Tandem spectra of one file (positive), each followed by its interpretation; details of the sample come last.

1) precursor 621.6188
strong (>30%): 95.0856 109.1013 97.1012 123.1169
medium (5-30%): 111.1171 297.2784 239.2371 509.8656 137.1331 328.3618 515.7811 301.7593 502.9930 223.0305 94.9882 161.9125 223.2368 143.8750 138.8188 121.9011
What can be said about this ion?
Best ion formula, uncertain: C41H81O3+. Estimated probability 0.59. RT = 4048 s.
Assigned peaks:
95.0856: C7H11+
97.1012: C7H13+
109.1013: C8H13+
111.1171: C8H15+
123.1169: C9H15+
137.1331: C10H17+
239.2371: C16H31O+
297.2784: C19H37O2+

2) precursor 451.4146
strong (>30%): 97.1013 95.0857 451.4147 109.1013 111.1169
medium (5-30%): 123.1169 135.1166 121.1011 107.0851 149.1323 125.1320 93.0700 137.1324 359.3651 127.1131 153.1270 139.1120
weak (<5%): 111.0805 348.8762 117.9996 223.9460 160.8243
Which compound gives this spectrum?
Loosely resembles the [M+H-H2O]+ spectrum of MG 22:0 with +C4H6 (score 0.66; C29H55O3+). Candidate ion formulas, none certain: C29H55O3+ (85% of fragment height). If C29H55O3+: main product ions: 153.1270 C10H17O+, 149.1323 C11H17+, 139.1120 C9H15O+, 137.1324 C10H17+, 135.1166 C10H15+, 125.1320 C9H17+, 123.1169 C9H15+, 121.1011 C9H13+, 111.1169 C8H15+, 111.0805 C7H11O+, 109.1013 C8H13+, 107.0851 C8H11+, 97.1013 C7H13+, 95.0857 C7H11+, 93.0700 C7H9+. RT = 4045 s

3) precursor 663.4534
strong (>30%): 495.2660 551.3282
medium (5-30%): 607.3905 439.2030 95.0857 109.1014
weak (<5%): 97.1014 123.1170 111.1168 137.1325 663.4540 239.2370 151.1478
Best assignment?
Likely Tris(2,4-di-tert-butylphenyl)phosphate, CC(C)(C)c1ccc(OP(=O)(Oc2ccc(C(C)(C)C)cc2C(C)(C)C)Oc2ccc(C(C)(C)C)cc2C(C)(C)C)c(C(C)(C)C)c1 (C42H63O4P, [M+H]+). Likely class: Organic phosphoric acids and derivatives. Estimated probability 0.79. RT = 4033 s.
Assigned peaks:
95.0857: C7H11+
109.1014: C8H13+
439.2030: C26H32O4P+
495.2660: C30H40O4P+
551.3282: C34H48O4P+
607.3905: C38H56O4P+ loss of C4H8
663.4540: precursor
Ranked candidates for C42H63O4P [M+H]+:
Tris(2,4-di-tert-butylphenyl)phosphate, CC(C)(C)c1ccc(OP(=O)(Oc2ccc(C(C)(C)C)cc2C(C)(C)C)Oc2ccc(C(C)(C)C)cc2C(C)(C)C)c(C(C)(C)C)c1: 0.79
tris(3,5-ditert-butylphenyl) phosphate, CC(C)(C)c1cc(OP(=O)(Oc2cc(C(C)(C)C)cc(C(C)(C)C)c2)Oc2cc(C(C)(C)C)cc(C(C)(C)C)c2)cc(C(C)(C)C)c1: 0.04
none of these: 0.17

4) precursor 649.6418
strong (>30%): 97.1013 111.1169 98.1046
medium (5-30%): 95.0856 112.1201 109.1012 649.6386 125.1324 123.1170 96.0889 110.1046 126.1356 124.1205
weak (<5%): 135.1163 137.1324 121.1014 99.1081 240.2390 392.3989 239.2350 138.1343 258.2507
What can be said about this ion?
Small ions: 125.1324 C9H17+, 123.1170 C9H15+, 111.1169 C8H15+, 109.1012 C8H13+, 97.1013 C7H13+, 95.0856 C7H11+. RT = 4057 s

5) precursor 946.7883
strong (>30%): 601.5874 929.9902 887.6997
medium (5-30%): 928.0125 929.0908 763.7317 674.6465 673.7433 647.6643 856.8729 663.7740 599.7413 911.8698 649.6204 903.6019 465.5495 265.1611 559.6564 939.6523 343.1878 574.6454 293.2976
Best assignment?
Best ion formula, uncertain: C61H104NO6+. RT = 4132 s

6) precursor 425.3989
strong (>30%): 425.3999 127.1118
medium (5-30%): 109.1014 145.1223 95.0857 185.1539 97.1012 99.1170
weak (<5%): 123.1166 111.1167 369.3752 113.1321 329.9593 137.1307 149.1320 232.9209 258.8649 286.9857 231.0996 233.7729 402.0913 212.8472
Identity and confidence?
Candidate ion formulas, none certain: C27H53O3+ (72% of fragment height). If right, neutral C27H52O3, [M+H]+. If C27H53O3+: fragment formulas: 185.1539 C11H21O2+, 149.1320 C11H17+, 145.1223 C8H17O2+, 127.1118 C8H15O+, 123.1166 C9H15+, 113.1321 C8H17+, 111.1167 C8H15+, 109.1014 C8H13+, 99.1170 C7H15+, 97.1012 C7H13+, 95.0857 C7H11+. RT = 4117 s

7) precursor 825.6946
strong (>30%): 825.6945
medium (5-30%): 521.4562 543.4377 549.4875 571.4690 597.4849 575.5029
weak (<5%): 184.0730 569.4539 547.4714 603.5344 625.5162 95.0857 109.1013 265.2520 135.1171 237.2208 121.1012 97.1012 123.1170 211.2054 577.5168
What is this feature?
Small ions: 135.1171 C10H15+, 123.1170 C9H15+, 121.1012 C9H13+, 109.1013 C8H13+, 97.1012 C7H13+, 95.0857 C7H11+. RT = 4140 s

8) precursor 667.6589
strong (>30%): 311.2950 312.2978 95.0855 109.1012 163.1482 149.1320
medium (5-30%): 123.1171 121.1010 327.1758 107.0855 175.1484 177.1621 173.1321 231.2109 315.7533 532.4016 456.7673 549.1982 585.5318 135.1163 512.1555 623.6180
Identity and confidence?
Small ions: 173.1321 C13H17+, 163.1482 C12H19+, 149.1320 C11H17+, 135.1163 C10H15+, 123.1171 C9H15+, 121.1010 C9H13+, 109.1012 C8H13+, 107.0855 C8H11+, 95.0855 C7H11+. RT = 4123 s

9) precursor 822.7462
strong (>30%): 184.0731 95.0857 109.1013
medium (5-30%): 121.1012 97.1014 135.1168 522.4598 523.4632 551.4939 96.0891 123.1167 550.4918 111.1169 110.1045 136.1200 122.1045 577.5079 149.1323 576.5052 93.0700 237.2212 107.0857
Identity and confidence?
Small ions: 149.1323 C11H17+, 135.1168 C10H15+, 123.1167 C9H15+, 121.1012 C9H13+, 111.1169 C8H15+, 109.1013 C8H13+, 107.0857 C8H11+, 97.1014 C7H13+, 95.0857 C7H11+, 93.0700 C7H9+. RT = 4135 s

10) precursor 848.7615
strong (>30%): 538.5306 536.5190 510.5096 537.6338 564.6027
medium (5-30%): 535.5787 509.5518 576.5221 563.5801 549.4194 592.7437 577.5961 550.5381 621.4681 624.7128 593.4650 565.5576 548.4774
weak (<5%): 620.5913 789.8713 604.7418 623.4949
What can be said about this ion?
Best ion formula, uncertain: C53H100NO6+. What was isolated is the M+2 isotope of that ion. RT = 4139 s

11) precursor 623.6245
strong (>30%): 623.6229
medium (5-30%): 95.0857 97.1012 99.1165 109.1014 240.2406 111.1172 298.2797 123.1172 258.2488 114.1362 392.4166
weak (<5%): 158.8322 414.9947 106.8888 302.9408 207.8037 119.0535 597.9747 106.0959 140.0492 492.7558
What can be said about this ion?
Best ion formula, uncertain: C43H79N2+. RT = 4067 s

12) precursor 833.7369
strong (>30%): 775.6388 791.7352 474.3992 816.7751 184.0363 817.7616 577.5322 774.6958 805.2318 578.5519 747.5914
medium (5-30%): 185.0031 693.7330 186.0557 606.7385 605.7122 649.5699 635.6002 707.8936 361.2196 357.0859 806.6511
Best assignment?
Best ion formula, uncertain: C51H97N2O6+. This ion alone may not settle the call. RT = 4080 s

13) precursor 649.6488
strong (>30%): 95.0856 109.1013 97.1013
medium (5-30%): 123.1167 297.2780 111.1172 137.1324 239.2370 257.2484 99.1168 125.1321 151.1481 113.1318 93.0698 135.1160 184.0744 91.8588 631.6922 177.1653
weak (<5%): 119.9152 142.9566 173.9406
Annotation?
Candidate ion formulas, none certain: C43H85O3+ (80% of fragment height). If right, neutral C43H84O3, [M+H]+. If C43H85O3+: main product ions: 297.2780 C19H37O2+, 257.2484 C16H33O2+, 239.2370 C16H31O+, 151.1481 C11H19+, 137.1324 C10H17+, 135.1160 C10H15+, 125.1321 C9H17+, 123.1167 C9H15+, 113.1318 C8H17+, 111.1172 C8H15+, 109.1013 C8H13+, 99.1168 C7H15+, 97.1013 C7H13+, 95.0856 C7H11+, 93.0698 C7H9+. RT = 4123 s

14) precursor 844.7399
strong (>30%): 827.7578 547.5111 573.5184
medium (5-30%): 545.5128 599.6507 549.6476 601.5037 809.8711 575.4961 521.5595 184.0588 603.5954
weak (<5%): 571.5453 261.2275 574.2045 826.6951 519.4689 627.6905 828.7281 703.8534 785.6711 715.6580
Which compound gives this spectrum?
Best ion formula, uncertain: C53H98NO6+. Some main peaks are unassigned, so the spectrum may be mixed. RT = 4104 s

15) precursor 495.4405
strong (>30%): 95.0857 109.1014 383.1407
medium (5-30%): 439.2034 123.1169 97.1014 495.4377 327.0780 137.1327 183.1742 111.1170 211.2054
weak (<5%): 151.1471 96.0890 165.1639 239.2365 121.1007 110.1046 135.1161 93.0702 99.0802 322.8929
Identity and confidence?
Best ion formula, uncertain: C31H59O4+. RT = 4074 s.
Assigned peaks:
95.0857: C7H11+
97.1014: C7H13+
109.1014: C8H13+
111.1170: C8H15+
123.1169: C9H15+
137.1327: C10H17+
183.1742: C12H23O+
211.2054: C14H27O+
495.4377: precursor

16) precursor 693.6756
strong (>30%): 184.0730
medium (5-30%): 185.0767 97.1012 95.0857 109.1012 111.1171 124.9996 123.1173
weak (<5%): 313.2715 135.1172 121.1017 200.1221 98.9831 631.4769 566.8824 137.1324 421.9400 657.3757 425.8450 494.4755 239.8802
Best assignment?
Small ions: 123.1173 C9H15+, 111.1171 C8H15+, 109.1012 C8H13+, 97.1012 C7H13+, 95.0857 C7H11+. RT = 4127 s

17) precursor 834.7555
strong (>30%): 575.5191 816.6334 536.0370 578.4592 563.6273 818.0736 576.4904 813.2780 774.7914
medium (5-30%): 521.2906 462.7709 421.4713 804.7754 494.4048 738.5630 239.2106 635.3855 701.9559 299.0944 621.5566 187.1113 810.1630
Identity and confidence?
Best ion formula, uncertain: C52H100NO6+. RT = 4157 s

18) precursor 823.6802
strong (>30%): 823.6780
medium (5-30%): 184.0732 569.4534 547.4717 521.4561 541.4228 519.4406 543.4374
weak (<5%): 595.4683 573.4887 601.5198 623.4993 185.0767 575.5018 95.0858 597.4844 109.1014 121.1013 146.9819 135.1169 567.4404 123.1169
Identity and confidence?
Small ions: 135.1169 C10H15+, 121.1013 C9H13+, 109.1014 C8H13+, 95.0858 C7H11+. RT = 4096 s

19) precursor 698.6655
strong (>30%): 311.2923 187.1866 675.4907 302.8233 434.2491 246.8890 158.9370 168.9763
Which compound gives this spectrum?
Best ion formula, uncertain: C43H88NO5+. This scan alone may not settle the call. Some main peaks are unassigned, so the spectrum may be mixed. RT = 4112 s

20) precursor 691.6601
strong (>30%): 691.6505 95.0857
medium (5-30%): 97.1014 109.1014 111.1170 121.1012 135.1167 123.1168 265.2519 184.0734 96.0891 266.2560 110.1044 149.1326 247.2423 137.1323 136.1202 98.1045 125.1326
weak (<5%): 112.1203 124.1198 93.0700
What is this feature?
Candidate ion formulas, none certain: C45H87O4+ (74% of fragment height). If right, neutral C45H86O4, [M+H]+. If C45H87O4+: main product ions: 265.2519 C18H33O+, 247.2423 C18H31+, 149.1326 C11H17+, 137.1323 C10H17+, 135.1167 C10H15+, 125.1326 C9H17+, 123.1168 C9H15+, 121.1012 C9H13+, 111.1170 C8H15+, 109.1014 C8H13+, 97.1014 C7H13+, 95.0857 C7H11+, 93.0700 C7H9+. RT = 4049 s

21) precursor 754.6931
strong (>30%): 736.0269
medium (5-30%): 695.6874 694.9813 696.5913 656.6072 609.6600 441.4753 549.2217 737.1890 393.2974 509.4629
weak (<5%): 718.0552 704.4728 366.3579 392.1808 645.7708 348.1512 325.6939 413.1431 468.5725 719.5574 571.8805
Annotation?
Best ion formula, uncertain: C46H92NO6+. RT = 4090 s

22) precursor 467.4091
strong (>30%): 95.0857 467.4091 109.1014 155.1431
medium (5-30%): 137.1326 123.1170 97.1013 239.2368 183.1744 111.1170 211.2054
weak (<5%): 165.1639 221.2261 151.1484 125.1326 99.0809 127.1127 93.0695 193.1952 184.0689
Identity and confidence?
Best ion formula, uncertain: C29H55O4+. RT = 4077 s.
Assigned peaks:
95.0857: C7H11+
97.1013: C7H13+
109.1014: C8H13+
111.1170: C8H15+
123.1170: C9H15+
137.1326: C10H17+
155.1431: C10H19O+
183.1744: C12H23O+
211.2054: C14H27O+
239.2368: C16H31O+
467.4091: precursor

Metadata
Source: Homo sapiens
MS platform: LTQ Orbitrap Velos
Time: 36 h
Method: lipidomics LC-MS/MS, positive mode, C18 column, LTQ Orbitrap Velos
Treatment: mock infection
Material: cultured lung cells, lipid extract
Strain: Calu-3
Extract: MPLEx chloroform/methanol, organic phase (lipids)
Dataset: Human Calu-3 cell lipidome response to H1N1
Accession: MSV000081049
